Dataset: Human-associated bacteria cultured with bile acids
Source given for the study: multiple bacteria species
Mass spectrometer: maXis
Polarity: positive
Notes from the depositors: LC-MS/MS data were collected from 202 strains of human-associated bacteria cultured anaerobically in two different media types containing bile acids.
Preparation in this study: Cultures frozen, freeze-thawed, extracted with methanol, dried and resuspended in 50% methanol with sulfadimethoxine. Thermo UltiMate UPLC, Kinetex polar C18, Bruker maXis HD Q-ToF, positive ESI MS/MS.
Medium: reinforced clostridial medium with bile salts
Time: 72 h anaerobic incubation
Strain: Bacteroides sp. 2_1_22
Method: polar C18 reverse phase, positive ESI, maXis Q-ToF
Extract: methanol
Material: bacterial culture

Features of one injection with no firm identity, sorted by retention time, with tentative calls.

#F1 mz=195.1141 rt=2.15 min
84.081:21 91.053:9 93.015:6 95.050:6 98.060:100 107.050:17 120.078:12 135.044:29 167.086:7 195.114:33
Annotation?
The ion is C10H15N2O2+. This scan alone may not settle the call.
Peaks:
195.114 C10H15N2O2+ (precursor)
135.044 C8H7O2+
98.060 C5H8NO+
95.050 C6H7O+
91.053 C7H7+
84.081 C5H10N+

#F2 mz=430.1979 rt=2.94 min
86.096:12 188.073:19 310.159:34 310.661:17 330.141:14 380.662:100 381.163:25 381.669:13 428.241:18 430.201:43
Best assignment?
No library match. No formula scored well. Low-mass fragments fit 86.096 C5H12N+.

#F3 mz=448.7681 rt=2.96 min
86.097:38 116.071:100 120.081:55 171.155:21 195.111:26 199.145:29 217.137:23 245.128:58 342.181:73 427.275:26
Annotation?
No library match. No formula scored well. Low-mass fragments fit 120.081 C8H10N+, 116.071 C5H10NO2+, 86.097 C5H12N+.

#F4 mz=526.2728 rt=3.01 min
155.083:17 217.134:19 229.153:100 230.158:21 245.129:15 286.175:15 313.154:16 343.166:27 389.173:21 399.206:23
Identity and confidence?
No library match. No formula scored well.

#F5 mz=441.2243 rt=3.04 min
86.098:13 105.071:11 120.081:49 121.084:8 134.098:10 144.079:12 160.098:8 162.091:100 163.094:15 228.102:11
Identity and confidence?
Tentative composition C22H29N6O4+.
Peaks:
228.102 C14H14NO2+
162.091 C10H12NO+
120.081 C8H10N+

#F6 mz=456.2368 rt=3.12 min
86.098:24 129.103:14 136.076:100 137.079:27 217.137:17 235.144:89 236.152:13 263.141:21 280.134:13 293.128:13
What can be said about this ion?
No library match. No formula scored well. Low-mass fragments fit 136.076 C8H10NO+, 129.103 C6H13N2O+.

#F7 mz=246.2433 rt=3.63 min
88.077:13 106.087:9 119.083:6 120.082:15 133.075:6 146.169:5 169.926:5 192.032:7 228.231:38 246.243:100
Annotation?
Tentative composition C14H32NO2+.

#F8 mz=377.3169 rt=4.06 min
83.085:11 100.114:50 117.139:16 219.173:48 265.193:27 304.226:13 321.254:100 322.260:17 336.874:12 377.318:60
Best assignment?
Ion C23H41N2O2+, likely [M+H]+ of C23H40N2O2; structure open.
Peaks:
377.318 C23H41N2O2+ (precursor)
321.254 C19H33N2O2+
304.226 C19H30NO2+
219.173 C15H23O+
117.139 C6H17N2+
83.085 C6H11+
Ranked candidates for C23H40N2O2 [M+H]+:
0.19 CC(C)(C)c1cc(CCC(=O)NCCCCCCN)cc(C(C)(C)C)c1O
0.05 CC(C)Cc1cc(CCC(=O)NCCCCCCN)cc(CC(C)C)c1O
0.76 other
